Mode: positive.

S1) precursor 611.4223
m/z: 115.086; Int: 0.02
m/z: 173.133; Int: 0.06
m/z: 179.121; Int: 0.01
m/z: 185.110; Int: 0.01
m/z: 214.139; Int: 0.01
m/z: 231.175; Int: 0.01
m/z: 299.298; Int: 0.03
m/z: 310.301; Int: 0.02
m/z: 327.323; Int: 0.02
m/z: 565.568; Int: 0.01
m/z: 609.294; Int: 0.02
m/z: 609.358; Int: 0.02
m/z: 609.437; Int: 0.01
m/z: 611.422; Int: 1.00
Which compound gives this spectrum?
Low-mass fragments fit 173.133 C13H17+, 115.086 C5H11N2O+. Retention 424 s.

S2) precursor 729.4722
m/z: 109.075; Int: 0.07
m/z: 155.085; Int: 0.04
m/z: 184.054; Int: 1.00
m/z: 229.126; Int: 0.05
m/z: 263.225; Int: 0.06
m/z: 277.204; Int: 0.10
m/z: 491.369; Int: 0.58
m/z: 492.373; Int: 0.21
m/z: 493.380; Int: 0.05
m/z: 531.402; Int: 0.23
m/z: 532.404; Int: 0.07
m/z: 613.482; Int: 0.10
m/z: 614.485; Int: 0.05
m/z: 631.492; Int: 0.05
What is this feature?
Best ion formula, uncertain: C39H70O10P+. This ion alone may not settle the call. Much of the strong signal is not assigned to this ion. Retention 391 s.

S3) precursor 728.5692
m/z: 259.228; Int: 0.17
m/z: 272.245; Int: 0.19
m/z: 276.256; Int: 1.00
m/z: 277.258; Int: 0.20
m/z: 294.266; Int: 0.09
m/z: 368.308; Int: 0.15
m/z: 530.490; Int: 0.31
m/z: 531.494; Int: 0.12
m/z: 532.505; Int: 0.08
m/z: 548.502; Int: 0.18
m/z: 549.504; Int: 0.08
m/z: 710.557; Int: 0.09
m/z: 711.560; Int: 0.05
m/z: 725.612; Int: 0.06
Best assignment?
Best ion formula, uncertain: C41H78NO9+. A better scan would help confirm this. Retention 426 s.

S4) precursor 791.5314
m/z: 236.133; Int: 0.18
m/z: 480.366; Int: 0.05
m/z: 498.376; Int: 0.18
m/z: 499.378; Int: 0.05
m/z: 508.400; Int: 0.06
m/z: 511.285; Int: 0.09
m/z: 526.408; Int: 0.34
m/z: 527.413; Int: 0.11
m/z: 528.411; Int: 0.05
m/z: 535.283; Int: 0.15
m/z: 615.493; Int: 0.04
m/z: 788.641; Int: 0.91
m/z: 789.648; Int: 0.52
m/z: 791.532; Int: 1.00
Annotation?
Best ion formula, uncertain: C45H75O11+. This ion alone may not settle the call. Retention 465 s.

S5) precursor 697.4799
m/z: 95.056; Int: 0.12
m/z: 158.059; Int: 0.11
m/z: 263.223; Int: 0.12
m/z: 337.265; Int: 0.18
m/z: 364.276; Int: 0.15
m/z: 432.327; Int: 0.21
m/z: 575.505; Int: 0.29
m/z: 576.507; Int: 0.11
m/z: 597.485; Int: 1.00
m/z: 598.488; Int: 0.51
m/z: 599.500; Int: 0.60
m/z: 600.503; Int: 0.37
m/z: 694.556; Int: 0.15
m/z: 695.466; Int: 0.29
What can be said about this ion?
Ion C39H70O8P+, likely [M+H]+ of C39H69O8P; structure open. Retention 414 s.

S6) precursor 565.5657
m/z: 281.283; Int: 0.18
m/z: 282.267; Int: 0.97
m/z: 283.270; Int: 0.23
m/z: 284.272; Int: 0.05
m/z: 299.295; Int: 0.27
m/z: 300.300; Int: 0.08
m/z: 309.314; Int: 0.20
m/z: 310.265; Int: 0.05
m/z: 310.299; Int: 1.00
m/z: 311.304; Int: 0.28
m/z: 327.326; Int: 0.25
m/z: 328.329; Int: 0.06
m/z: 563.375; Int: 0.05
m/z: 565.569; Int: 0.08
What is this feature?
Formula candidates: C36H73N2O2+, score 0.12. Retention 447 s.

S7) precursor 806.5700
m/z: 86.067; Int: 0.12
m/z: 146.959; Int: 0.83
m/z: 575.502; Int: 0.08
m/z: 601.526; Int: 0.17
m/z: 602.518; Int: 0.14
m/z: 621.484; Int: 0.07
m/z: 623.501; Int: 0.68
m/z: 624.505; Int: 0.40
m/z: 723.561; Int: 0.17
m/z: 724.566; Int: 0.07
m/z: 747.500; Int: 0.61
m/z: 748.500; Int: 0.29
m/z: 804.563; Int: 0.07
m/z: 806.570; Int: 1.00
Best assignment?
Best ion formula, uncertain: C46H81NO8P+. Retention 447 s.

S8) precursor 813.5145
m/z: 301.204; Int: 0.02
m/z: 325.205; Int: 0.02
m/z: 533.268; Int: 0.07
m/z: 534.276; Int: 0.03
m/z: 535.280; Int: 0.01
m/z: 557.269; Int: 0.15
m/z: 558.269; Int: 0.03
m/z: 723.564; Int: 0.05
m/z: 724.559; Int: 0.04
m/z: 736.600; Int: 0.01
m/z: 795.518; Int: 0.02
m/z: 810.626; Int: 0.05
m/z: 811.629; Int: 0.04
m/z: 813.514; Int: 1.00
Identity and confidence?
Best ion formula, uncertain: C45H74NaO11+. A better scan would help confirm this. Retention 463 s.

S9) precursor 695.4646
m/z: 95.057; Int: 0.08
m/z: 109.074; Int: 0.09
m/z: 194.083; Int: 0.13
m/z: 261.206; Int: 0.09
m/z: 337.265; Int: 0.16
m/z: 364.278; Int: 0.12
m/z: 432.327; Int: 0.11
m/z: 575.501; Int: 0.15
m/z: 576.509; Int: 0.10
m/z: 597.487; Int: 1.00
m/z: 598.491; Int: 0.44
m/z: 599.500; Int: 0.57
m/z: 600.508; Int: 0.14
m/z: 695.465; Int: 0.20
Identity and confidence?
Ion C37H69NaO8P+, likely [M+Na]+ of C37H69O8P; structure open. Likely class: Glycerophospholipids. A better scan would help confirm this. (p = 0.82). Retention 414 s.
Assigned peaks: 261.206 C14H29O4+; 364.278 C26H36O+•; 575.501 C35H68NaO4+; 597.487 C37H66NaO4+ (loss of H3PO4); 599.500 C37H68NaO4+ (loss of HO4P); 695.465 C37H69NaO8P+ precursor

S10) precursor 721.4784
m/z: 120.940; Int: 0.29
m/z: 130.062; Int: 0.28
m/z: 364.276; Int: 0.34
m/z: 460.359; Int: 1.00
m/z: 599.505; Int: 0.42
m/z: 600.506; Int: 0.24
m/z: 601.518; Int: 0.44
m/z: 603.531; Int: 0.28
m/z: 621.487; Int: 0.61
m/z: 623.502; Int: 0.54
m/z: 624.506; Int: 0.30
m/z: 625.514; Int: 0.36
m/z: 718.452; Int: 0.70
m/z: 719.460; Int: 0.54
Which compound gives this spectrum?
The ion is C39H71NaO8P+. Retention 467 s.

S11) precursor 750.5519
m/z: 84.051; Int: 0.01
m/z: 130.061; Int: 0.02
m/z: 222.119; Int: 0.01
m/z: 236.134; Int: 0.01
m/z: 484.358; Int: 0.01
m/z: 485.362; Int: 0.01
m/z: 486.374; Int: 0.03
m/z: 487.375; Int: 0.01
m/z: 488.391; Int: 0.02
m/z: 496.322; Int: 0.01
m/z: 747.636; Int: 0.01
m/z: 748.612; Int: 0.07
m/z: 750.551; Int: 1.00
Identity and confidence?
Best ion formula, uncertain: C43H76NO9+. A better scan would help confirm this. Retention 427 s.

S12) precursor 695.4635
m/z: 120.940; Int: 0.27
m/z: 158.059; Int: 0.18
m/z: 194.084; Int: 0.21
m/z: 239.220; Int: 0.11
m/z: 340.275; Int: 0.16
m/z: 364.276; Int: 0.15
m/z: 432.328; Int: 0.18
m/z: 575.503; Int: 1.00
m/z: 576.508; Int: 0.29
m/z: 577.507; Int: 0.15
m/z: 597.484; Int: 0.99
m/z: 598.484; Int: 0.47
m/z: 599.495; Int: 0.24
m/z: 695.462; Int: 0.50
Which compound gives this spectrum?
Probably PA 34:2, C37H69O8P, as [M+Na]+. (p = 0.88). Retention 462 s.
Assigned peaks: 364.276 C26H36O+•; 575.503 C35H68NaO4+; 597.484 C37H66NaO4+ (loss of H3PO4); 695.462 C37H69NaO8P+ precursor

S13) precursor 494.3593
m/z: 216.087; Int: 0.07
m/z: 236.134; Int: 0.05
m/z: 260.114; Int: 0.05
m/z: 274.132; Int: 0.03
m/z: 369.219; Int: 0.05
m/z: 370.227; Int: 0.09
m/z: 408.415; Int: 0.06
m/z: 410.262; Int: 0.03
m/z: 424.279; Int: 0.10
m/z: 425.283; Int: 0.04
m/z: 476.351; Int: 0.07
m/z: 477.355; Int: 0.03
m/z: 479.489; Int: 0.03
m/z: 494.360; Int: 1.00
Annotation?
Formula candidates: C27H48N3O5+, score 0.33. Retention 418 s.

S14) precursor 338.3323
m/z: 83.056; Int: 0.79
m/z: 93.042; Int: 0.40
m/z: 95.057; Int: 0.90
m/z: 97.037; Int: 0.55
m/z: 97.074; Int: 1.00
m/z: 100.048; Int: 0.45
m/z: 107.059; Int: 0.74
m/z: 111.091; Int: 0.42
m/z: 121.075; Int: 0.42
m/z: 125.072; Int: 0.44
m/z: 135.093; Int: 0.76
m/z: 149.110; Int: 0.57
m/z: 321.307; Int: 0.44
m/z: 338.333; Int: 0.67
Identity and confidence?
Low-mass fragments fit 125.072 C6H9N2O+, 121.075 C7H9N2+, 111.091 C6H11N2+. Retention 409 s.

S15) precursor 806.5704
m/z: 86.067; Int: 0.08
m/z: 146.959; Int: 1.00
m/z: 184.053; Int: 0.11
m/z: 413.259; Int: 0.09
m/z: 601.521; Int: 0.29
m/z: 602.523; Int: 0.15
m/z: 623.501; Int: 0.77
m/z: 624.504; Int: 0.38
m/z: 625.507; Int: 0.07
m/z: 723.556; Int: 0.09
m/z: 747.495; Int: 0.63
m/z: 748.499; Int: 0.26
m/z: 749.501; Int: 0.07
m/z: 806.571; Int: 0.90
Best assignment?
Best ion formula, uncertain: C46H81NO8P+. (p = 0.67). Retention 406 s.
Assigned peaks: 601.521 C39H69O4+; 747.495 C43H72O8P+ (loss of C3H9N); 806.571 C46H81NO8P+ precursor

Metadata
Sample origin: Cortinarius croceus
Mass spectrometer: impact HD
This injection: setting: wild collected, mushroom festival, rural; material: mushroom fruiting body tissue; extract: methanol
Data set: Mount Pisgah Mushrooms 2019 Samples
